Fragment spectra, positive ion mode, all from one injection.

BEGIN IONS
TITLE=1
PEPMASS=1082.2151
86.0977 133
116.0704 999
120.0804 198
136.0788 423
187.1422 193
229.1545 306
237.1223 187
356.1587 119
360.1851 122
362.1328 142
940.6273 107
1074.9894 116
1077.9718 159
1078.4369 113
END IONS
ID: Low-mass fragments fit 120.0804 C8H10N+, 116.0704 C5H10NO2+. Possible markers: 120.0804 (phenylalanine immonium). Retention time: 6.5 min.

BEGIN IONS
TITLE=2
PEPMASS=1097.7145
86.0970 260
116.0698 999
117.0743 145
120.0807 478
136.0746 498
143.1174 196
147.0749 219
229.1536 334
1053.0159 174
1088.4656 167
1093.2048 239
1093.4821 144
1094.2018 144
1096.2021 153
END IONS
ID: Low-mass fragments fit 120.0807 C8H10N+, 116.0698 C5H10NO2+, 86.0970 C5H12N+. Possible markers: 120.0807 (phenylalanine immonium), 86.0970 (leucine or isoleucine immonium). Retention time: 6.6 min.

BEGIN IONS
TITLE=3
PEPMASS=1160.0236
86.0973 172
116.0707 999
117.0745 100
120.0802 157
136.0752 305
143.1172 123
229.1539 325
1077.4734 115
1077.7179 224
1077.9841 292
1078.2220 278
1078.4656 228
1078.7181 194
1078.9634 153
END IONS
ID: Low-mass fragments fit 120.0802 C8H10N+, 116.0707 C5H10NO2+, 86.0973 C5H12N+. Possible markers: 120.0802 (phenylalanine immonium), 86.0973 (leucine or isoleucine immonium). Retention time: 6.6 min.

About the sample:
Organism or sample type: Solanum tuberosum
Mass spectrometer: maXis Impact
Sample: treatment: raw (unprocessed); flesh color: Purple; method: C18 reversed-phase, positive polarity, maXis Impact; strain: All Blue; material: potato tuber
Title: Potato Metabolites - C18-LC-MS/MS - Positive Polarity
